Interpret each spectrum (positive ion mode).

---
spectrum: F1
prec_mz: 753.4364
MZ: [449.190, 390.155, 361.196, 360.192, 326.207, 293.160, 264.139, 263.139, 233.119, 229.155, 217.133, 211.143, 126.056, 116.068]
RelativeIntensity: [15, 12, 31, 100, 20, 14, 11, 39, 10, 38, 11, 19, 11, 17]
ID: Low-mass fragments fit 116.068 C5H10NO2+. Observed at 6.8 min.

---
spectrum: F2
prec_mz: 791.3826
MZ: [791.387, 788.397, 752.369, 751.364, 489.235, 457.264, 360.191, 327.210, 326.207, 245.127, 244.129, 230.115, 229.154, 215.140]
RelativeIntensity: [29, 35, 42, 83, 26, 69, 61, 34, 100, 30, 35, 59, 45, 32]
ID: No confident match or formula. Observed at 5.4 min.

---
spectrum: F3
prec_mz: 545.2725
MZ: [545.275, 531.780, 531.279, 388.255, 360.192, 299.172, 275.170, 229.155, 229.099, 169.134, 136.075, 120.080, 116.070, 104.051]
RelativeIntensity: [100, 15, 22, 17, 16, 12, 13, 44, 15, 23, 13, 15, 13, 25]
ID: Low-mass fragments fit 116.070 C5H10NO2+. Observed at 6.0 min.

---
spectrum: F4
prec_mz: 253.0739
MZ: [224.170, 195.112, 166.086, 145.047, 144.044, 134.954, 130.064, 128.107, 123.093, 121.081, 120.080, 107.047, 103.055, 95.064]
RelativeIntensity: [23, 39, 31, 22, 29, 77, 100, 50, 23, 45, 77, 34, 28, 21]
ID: Low-mass fragments fit 123.093 C7H11N2+. Observed at 6.7 min.

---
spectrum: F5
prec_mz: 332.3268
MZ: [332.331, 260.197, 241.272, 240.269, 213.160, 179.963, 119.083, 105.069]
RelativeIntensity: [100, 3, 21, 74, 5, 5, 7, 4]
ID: Tentatively Benzyl-dimethyl-tetradecylammonium, CCCCCCCCCCCCCC[N+](C)(C)Cc1ccccc1 or a related isomer (C23H42N, [M]+). Observed at 10.6 min.
Structure candidates for C23H42N [M]+, most likely first: Benzyl-dimethyl-tetradecylammonium, CCCCCCCCCCCCCC[N+](C)(C)Cc1ccccc1 58%; something else 42%
Peaks: 105.069 C8H9+; 240.269 C16H34N+ loss of C7H8; 332.331 C23H42N+ precursor

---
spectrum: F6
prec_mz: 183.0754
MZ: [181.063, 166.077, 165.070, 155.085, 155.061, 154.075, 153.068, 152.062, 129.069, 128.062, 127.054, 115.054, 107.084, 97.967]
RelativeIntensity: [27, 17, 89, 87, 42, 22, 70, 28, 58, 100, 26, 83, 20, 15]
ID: Ion formula probably C8H11N2O3+. The call may need more than this one scan. Some main peaks are unassigned, so the spectrum may be mixed. Observed at 8.4 min.

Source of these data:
Species: Photorhabdus or Xenorhabdus
Instrument: impact
Preparation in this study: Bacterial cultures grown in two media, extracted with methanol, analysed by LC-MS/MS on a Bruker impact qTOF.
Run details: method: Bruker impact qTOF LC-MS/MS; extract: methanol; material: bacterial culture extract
Data set: PhotoXeno Thai screen
